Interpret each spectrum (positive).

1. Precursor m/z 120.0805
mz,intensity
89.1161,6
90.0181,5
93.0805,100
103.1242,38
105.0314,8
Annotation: Tentative composition C8H10N+. A better scan would help confirm this. Much of the strong signal is not assigned to this ion. Retention 494 s.

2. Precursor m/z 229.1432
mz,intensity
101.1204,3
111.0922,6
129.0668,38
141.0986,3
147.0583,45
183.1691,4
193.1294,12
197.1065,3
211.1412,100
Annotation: Tentative composition C12H21O4+. A better scan would help confirm this. Much of the strong signal is not assigned to this ion. Retention 491 s.

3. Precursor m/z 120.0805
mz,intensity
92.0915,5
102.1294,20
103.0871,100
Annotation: Tentative composition C8H10N+. A better scan would help confirm this. Much of the strong signal is not assigned to this ion. Retention 491 s.

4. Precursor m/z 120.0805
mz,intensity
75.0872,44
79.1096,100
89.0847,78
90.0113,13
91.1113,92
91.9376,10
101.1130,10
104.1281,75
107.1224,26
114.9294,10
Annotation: Tentative composition C8H10N+. A better scan would help confirm this. Much of the strong signal is not assigned to this ion. Retention 493 s.

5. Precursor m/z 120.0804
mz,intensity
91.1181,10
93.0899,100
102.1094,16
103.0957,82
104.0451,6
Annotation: Tentative composition C8H10N+. A better scan would help confirm this. Much of the strong signal is not assigned to this ion. Retention 490 s.

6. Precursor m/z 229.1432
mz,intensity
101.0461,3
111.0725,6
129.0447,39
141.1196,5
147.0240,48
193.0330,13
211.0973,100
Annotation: Tentative composition C12H21O4+. A better scan would help confirm this. Much of the strong signal is not assigned to this ion. Retention 493 s.

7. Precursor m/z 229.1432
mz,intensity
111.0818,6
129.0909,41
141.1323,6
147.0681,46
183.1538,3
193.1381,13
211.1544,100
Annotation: Ion formula C12H21O4+; adduct and structure open. A better scan would help confirm this. Much of the strong signal is not assigned to this ion. Retention 492 s.

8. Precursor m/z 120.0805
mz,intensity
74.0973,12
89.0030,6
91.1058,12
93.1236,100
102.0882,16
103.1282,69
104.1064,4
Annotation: Tentative composition C8H10N+. A better scan would help confirm this. Much of the strong signal is not assigned to this ion. Retention 492 s.

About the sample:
Organism or sample type: Homo sapiens
Instrument: LTQ Orbitrap Velos (Thermo Scientific)
Study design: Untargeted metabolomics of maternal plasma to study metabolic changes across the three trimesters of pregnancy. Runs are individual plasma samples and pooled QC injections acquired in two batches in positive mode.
Material: maternal plasma
Title: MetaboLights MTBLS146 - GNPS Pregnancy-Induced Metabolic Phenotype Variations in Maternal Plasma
Keywords: Homo sapiens
MassIVE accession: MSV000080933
